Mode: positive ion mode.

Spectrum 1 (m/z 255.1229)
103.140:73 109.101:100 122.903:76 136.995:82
Ion formula probably C13H19O5+. This ion alone may not settle the call. Much of the strong signal is not assigned to this ion. The spectrum may be mixed. Retention 1626 s. CE 30.

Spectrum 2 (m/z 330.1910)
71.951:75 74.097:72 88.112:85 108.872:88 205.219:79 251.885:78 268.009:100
Ion formula probably C16H28NO6+. Much of the strong signal is not assigned to this ion. The spectrum may be mixed. Retention 1626 s. CE 30.

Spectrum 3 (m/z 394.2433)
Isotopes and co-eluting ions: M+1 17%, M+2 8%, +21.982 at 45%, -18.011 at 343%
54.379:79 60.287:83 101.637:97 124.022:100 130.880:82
Ion formula probably C18H36NO8+. This ion alone may not settle the call. Much of the strong signal is not assigned to this ion. Retention 1628 s. CE 30.

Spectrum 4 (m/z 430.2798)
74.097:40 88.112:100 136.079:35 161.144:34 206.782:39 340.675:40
Ion formula probably C22H40NO7+. A better scan would help confirm this. Much of the strong signal is not assigned to this ion. The spectrum may be mixed. Retention 1628 s. CE 30.

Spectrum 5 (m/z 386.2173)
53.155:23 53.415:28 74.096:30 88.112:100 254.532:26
Ion formula probably C19H32NO7+. A better scan would help confirm this. The spectrum may be mixed. Retention 1625 s. CE 30.
Peak formulas, by exact mass: 88.112 = C5H14N+; 74.096 = C4H12N+

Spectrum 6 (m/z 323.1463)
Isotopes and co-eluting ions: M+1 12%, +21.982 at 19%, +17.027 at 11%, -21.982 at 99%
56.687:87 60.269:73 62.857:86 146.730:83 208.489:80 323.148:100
Ion formula C15H24NaO6+; adduct and structure open. This ion alone may not settle the call. Much of the strong signal is not assigned to this ion. Retention 1628 s. CE 30.

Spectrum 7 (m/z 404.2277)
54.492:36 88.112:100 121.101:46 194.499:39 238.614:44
Ion formula probably C19H34NO8+. This ion alone may not settle the call. The spectrum may be mixed. Retention 1626 s. CE 30.
Peak formulas, by exact mass: 121.101 = C9H13+; 88.112 = C5H14N+

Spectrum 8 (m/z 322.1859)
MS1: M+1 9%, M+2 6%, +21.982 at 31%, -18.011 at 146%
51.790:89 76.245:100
Ion formula probably C14H28NO7+. A better scan would help confirm this. Much of the strong signal is not assigned to this ion. Retention 1627 s. CE 30.

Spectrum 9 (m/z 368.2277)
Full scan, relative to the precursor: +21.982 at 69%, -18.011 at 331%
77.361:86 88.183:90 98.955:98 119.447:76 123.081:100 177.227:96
Ion formula probably C16H34NO8+. This ion alone may not settle the call. Much of the strong signal is not assigned to this ion. Retention 1626 s. CE 30.

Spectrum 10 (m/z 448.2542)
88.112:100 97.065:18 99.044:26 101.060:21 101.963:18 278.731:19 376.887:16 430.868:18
Ion formula probably C21H38NO9+. The spectrum may be mixed. Retention 1626 s. CE 30.
Peak formulas, by exact mass: 101.060 = C5H9O2+; 99.044 = C5H7O2+; 97.065 = C6H9O+; 88.112 = C5H14N+

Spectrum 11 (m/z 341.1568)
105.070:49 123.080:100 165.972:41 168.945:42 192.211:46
Ion formula probably C15H26NaO7+. This ion alone may not settle the call. The spectrum may be mixed. Retention 1626 s. CE 30.
Peak formulas, by exact mass: 123.080 = C8H11O+; 105.070 = C8H9+

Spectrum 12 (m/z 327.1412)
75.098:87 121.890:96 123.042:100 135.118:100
Ion formula probably C14H24NaO7+. This ion alone may not settle the call. The spectrum may be mixed. Retention 1627 s. CE 30.

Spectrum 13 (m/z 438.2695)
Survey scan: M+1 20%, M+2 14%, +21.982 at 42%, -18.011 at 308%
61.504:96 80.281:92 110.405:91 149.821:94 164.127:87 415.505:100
Ion formula probably C20H40NO9+. This ion alone may not settle the call. Much of the strong signal is not assigned to this ion. Retention 1627 s. CE 30.

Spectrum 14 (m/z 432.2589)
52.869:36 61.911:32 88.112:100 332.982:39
Ion formula probably C21H38NO8+. A better scan would help confirm this. Much of the strong signal is not assigned to this ion. The spectrum may be mixed. Retention 1626 s. CE 30.

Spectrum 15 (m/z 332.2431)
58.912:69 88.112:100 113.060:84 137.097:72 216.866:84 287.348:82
Ion formula probably C17H34NO5+. A better scan would help confirm this. The spectrum may be mixed. Retention 1628 s. CE 30.
Peak formulas, by exact mass: 137.097 = C9H13O+; 113.060 = C6H9O2+; 88.112 = C5H14N+

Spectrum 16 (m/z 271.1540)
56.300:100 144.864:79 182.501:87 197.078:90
Ion formula probably C14H23O5+. This ion alone may not settle the call. Much of the strong signal is not assigned to this ion. The spectrum may be mixed. Retention 1625 s. CE 30.

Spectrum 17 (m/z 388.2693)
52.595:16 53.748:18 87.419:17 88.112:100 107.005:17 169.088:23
Ion formula probably C20H38NO6+. A better scan would help confirm this. The spectrum may be mixed. Retention 1627 s. CE 30.
Peak formulas, by exact mass: 169.088 = C12H11N+•; 88.112 = C5H14N+

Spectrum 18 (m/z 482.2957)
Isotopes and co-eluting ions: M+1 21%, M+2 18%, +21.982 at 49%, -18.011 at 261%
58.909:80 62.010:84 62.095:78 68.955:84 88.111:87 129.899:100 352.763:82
Ion formula probably C22H44NO10+. This ion alone may not settle the call. Much of the strong signal is not assigned to this ion. Retention 1628 s. CE 30.

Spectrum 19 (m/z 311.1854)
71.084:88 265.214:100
Ion formula probably C17H27O5+. A better scan would help confirm this. Much of the strong signal is not assigned to this ion. The spectrum may be mixed. Retention 1625 s. CE 30.

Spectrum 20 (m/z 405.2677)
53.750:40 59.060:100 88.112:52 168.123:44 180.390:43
Ion formula probably C20H38NO7+. The selected precursor is its M+1 isotope peak. The spectrum may be mixed. Retention 1625 s. CE 30.

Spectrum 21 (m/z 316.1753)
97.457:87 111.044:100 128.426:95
Ion formula probably C15H26NO6+. A better scan would help confirm this. Much of the strong signal is not assigned to this ion. The spectrum may be mixed. Retention 1626 s. CE 30.

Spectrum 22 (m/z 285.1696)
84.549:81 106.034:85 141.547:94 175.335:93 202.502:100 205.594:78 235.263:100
Ion formula probably C15H25O5+. This ion alone may not settle the call. Much of the strong signal is not assigned to this ion. The spectrum may be mixed. Retention 1626 s. CE 30.

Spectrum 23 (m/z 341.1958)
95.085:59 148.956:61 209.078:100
Ion formula probably C18H29O6+. This ion alone may not settle the call. The spectrum may be mixed. Retention 1625 s. CE 30.

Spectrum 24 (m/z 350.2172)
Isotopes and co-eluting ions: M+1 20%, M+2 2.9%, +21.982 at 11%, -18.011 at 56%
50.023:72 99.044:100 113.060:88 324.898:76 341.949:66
Ion formula probably C16H32NO7+. A better scan would help confirm this. Retention 1626 s. CE 30.
Peak formulas, by exact mass: 113.060 = C6H9O2+; 99.044 = C5H7O2+

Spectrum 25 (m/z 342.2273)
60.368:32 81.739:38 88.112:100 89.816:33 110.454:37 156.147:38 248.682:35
Ion formula probably C18H32NO5+. A better scan would help confirm this. Much of the strong signal is not assigned to this ion. The spectrum may be mixed. Retention 1626 s. CE 30.

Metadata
Source: Caenorhabditis elegans
Mass spectrometer: Thermo Orbitrap ID-X Tribrid
Medium: NGM plates with OP50, 51 mM NaCl
Genotype: wild type
Method: positive mode lipidomics, C18
Time: day 1 adult
Material: whole worms (day 1 adults)
Sample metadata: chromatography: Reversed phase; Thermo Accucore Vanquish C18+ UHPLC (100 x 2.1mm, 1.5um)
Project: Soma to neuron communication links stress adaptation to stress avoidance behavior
